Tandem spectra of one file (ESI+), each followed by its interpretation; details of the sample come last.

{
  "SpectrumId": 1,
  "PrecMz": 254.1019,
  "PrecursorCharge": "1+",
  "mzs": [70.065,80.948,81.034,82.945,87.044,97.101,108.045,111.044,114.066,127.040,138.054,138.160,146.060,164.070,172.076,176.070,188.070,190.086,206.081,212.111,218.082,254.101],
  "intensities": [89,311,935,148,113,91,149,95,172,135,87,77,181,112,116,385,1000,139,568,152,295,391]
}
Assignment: Mass differences fit 2 H2O to 218.082, CH2O2 + H2O to 190.086, C6H10O4 to 108.045. Candidate ion formulas, none certain: C12H16NO5+ (score 0.60, explains 78%). If C12H16NO5+: fragments: 218.082 C12H12NO3+, 206.081 C11H12NO3+, 190.086 C11H12NO2+, 188.070 C11H10NO2+, 176.070 C10H10NO2+, 172.076 C11H10NO+, 164.070 C9H10NO2+, 146.060 C9H8NO+, 138.054 C7H8NO2+, 127.040 C6H7O3+, 111.044 C6H7O2+, 108.045 C6H6NO+, 97.101 C7H13+, 87.044 C4H7O2+, 81.034 C5H5O+, 70.065 C4H8N+. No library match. RT 532 s.

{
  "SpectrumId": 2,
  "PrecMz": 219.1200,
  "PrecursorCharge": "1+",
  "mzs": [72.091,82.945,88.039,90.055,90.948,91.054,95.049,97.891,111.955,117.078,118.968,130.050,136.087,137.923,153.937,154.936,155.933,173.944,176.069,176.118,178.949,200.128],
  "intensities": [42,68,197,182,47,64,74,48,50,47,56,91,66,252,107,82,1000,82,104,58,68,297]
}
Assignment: Low-mass fragments fit 136.087 C7H10N3+, 91.054 C7H7+. No formula scored well. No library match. RT 527 s.

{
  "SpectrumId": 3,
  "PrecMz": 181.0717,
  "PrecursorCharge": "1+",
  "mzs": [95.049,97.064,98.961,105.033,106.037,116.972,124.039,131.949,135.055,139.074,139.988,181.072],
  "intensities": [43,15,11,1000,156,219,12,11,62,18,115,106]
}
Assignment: Ion formula probably C7H9N4O2+. The call may need more than this one scan. RT 596 s.

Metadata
Acquired on: Q Exactive
Method: C18 RP-UHPLC positive mode, Q Exactive
Run type: blank
Title: SEED Grants - - Urine
Keywords: GNPS, Urine, SEED Grants, Metabolomics
MassIVE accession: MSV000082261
